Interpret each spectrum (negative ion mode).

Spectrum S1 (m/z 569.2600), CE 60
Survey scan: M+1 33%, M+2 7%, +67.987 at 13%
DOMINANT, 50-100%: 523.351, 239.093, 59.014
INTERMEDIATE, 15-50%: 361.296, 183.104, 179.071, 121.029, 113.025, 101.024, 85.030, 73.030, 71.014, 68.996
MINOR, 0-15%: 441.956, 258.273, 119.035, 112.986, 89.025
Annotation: Best ion formula, uncertain: C28H41O12-. Retention 7.6 min.
Peaks: 239.093 C12H15O5- | 183.104 C10H15O3- | 179.071 C10H11O3- | 121.029 C7H5O2- | 119.035 C4H7O4- | 113.025 C5H5O3- | 101.024 C4H5O3- | 89.025 C3H5O3- | 85.030 C4H5O2- | 73.030 C3H5O2- | 71.014 C3H3O2- | 59.014 C2H3O2-

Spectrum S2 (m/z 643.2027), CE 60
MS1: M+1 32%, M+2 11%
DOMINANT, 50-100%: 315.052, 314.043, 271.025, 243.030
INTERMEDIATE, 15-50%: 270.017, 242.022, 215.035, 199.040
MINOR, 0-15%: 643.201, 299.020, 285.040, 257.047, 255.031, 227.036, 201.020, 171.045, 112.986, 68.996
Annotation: Best ion formula, uncertain: C32H35O14-. Retention 7.6 min.
Peaks: 643.201 C32H35O14- (precursor) | 315.052 C16H11O7- | 314.043 C16H10O7-• | 285.040 C15H9O6- | 257.047 C14H9O5- | 243.030 C13H7O5- | 227.036 C13H7O4- | 215.035 C12H7O4- | 199.040 C12H7O3- | 171.045 C11H7O2-

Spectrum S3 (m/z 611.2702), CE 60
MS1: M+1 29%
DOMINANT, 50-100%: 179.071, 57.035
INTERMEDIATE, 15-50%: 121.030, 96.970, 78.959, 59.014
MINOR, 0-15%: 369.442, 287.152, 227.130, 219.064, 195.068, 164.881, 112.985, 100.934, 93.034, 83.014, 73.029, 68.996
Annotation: Fragments with one fitting formula: 93.034 C6H5O-, 83.014 C4H3O2-, 73.029 C3H5O2-, 59.014 C2H3O2-, 57.035 C3H5O-. Retention 7.3 min.

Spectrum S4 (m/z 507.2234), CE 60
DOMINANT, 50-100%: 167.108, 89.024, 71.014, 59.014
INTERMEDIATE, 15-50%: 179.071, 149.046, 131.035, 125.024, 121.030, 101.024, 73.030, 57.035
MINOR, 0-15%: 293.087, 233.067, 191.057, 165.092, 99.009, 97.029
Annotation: Best ion formula, uncertain: C26H35O10-. The call may need more than this one scan. The spectrum may be mixed. Retention 7.4 min.
Peaks: 233.067 C9H13O7- | 191.057 C7H11O6- | 179.071 C10H11O3- | 167.108 C10H15O2- | 165.092 C10H13O2- | 149.046 C5H9O5- | 131.035 C5H7O4- | 125.024 C6H5O3- | 121.030 C7H5O2- | 101.024 C4H5O3- | 99.009 C4H3O3- | 97.029 C5H5O2- | 89.024 C3H5O3- | 73.030 C3H5O2- | 71.014 C3H3O2- | 59.014 C2H3O2- | 57.035 C3H5O-

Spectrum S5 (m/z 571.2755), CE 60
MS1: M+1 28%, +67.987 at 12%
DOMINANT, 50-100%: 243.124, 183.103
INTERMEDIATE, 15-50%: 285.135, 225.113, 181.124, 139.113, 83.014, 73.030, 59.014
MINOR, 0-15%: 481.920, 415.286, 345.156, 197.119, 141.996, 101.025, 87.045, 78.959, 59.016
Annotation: Best ion formula, uncertain: C28H43O12-. Retention 8.0 min.
Peaks: 415.286 C26H39O4- | 345.156 C16H25O8- | 285.135 C14H21O6- | 243.124 C12H19O5- | 225.113 C12H17O4- | 197.119 C11H17O3- | 183.103 C10H15O3- | 181.124 C11H17O2- | 139.113 C9H15O- | 101.025 C4H5O3- | 87.045 C4H7O2- | 83.014 C4H3O2- | 73.030 C3H5O2- | 59.014 C2H3O2-

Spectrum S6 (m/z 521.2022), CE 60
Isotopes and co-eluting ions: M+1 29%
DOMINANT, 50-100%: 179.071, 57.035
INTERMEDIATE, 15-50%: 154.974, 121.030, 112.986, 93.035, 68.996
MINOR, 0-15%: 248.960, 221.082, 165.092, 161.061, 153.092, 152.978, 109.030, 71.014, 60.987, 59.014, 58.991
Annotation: Best ion formula, uncertain: C26H33O11-. Retention 7.3 min.
Peaks: 221.082 C12H13O4- | 179.071 C10H11O3- | 165.092 C10H13O2- | 161.061 C10H9O2- | 153.092 C9H13O2- | 121.030 C7H5O2- | 109.030 C6H5O2- | 93.035 C6H5O- | 71.014 C3H3O2- | 59.014 C2H3O2- | 57.035 C3H5O-

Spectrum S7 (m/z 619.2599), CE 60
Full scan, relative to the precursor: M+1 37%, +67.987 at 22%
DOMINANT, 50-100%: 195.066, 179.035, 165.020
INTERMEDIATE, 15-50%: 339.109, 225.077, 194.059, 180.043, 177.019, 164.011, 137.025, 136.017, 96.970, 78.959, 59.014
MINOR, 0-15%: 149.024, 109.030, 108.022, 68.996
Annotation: Fragments with one fitting formula: 109.030 C6H5O2-, 59.014 C2H3O2-. Retention 7.2 min.

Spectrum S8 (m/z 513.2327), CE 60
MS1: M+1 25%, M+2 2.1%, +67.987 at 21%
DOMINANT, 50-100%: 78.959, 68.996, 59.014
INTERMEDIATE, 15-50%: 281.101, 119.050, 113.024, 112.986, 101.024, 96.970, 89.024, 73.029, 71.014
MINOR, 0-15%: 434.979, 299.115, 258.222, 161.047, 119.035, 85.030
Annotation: Fragments with one fitting formula: 161.047 C7H5N4O-, 119.035 C4H7O4-, 113.024 C5H5O3-, 101.024 C4H5O3-, 89.024 C3H5O3-, 85.030 C4H5O2-, 73.029 C3H5O2-, 71.014 C3H3O2-, 59.014 C2H3O2-. Retention 7.8 min.

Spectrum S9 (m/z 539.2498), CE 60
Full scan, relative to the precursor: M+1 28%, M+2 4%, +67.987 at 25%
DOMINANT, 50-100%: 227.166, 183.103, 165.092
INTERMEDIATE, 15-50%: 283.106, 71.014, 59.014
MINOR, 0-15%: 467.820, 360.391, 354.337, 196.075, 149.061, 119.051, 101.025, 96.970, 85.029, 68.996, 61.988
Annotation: Best ion formula, uncertain: C27H39O11-. Retention 7.6 min.
Peaks: 227.166 C13H23O3- | 196.075 C10H12O4-• | 183.103 C10H15O3- | 165.092 C10H13O2- | 149.061 C9H9O2- | 119.051 C8H7O- | 101.025 C4H5O3- | 85.029 C4H5O2- | 71.014 C3H3O2- | 59.014 C2H3O2-

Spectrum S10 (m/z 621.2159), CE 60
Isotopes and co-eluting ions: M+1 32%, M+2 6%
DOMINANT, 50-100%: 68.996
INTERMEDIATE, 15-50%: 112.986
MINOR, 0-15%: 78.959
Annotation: Best ion formula, uncertain: C28H38NaO14-. This ion alone may not settle the call. Retention 7.4 min.
Peaks: 112.986 C2H2NaO4- | 68.996 CH2NaO2-

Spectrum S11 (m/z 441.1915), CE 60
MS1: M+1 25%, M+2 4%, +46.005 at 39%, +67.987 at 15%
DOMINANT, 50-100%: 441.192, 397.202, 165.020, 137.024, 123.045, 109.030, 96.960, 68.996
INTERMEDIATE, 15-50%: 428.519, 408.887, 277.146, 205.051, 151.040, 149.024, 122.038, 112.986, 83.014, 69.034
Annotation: Best ion formula, uncertain: C25H29O7-. Retention 7.3 min.
Peaks: 441.192 C25H29O7- (precursor) | 397.202 C24H29O5- | 277.146 C16H21O4- | 205.051 C11H9O4- | 165.020 C8H5O4- | 151.040 C8H7O3- | 149.024 C8H5O3- | 137.024 C7H5O3- | 123.045 C7H7O2- | 122.038 C7H6O2-• | 109.030 C6H5O2- | 83.014 C4H3O2- | 69.034 C4H5O-

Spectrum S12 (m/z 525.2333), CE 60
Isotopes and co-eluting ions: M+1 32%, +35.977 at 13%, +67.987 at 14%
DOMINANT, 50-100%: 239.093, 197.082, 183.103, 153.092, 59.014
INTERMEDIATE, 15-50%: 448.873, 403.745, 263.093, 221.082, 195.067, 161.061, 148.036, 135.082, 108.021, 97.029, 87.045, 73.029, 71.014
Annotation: Candidate ion formulas, none certain: C26H37O11- (77% of fragment height). If right, neutral C26H38O11, [M-H]-. Assuming C26H37O11-: fragments: 263.093 C14H15O5-, 239.093 C12H15O5-, 221.082 C12H13O4-, 197.082 C10H13O4-, 195.067 C10H11O4-, 183.103 C10H15O3-, 161.061 C10H9O2-, 153.092 C9H13O2-, 135.082 C9H11O-, 97.029 C5H5O2-, 87.045 C4H7O2-, 73.029 C3H5O2-, 71.014 C3H3O2-, 59.014 C2H3O2-. Retention 7.9 min.

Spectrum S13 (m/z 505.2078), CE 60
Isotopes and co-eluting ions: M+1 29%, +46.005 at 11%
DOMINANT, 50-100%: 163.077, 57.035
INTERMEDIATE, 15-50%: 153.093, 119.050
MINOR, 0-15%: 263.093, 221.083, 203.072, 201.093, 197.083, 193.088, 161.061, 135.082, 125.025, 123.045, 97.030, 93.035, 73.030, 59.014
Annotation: Best ion formula, uncertain: C26H33O10-. Retention 7.4 min.
Peaks: 263.093 C14H15O5- | 221.083 C12H13O4- | 203.072 C12H11O3- | 197.083 C10H13O4- | 193.088 C11H13O3- | 163.077 C10H11O2- | 161.061 C10H9O2- | 153.093 C9H13O2- | 135.082 C9H11O- | 123.045 C7H7O2- | 119.050 C8H7O- | 97.030 C5H5O2- | 73.030 C3H5O2- | 59.014 C2H3O2- | 57.035 C3H5O-

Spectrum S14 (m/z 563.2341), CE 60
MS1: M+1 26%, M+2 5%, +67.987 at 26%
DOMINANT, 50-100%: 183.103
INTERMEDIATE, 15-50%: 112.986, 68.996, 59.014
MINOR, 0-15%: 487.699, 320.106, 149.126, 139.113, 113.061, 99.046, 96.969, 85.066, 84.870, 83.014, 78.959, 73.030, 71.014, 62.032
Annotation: Best ion formula, uncertain: C25H39O14-. Retention 7.7 min.
Peaks: 183.103 C10H15O3- | 139.113 C9H15O- | 113.061 C6H9O2- | 99.046 C5H7O2- | 85.066 C5H9O- | 83.014 C4H3O2- | 73.030 C3H5O2- | 71.014 C3H3O2- | 59.014 C2H3O2-

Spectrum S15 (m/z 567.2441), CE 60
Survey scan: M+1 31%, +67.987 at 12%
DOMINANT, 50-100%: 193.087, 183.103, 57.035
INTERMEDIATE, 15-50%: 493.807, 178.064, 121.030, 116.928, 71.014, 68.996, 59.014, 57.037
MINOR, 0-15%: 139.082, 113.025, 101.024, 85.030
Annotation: Best ion formula, uncertain: C28H39O12-. Retention 7.5 min.
Peaks: 193.087 C11H13O3- | 183.103 C10H15O3- | 178.064 C10H10O3-• | 121.030 C7H5O2- | 113.025 C5H5O3- | 101.024 C4H5O3- | 85.030 C4H5O2- | 71.014 C3H3O2- | 59.014 C2H3O2- | 57.035 C3H5O-

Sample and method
Source: Quercus ilex
Instrument: Thermo Q Exactive Orbitrap
Preparation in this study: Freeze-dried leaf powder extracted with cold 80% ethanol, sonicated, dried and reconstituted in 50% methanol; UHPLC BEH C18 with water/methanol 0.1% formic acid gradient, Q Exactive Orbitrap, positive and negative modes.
Sample: treatment: control (watered, not inoculated); method: negative mode; material: leaf; time: day 12; chromatography: Reversed phase; ACQUITY UPLC BEH C18 (100 x 2.1mm,1.7um)
Project: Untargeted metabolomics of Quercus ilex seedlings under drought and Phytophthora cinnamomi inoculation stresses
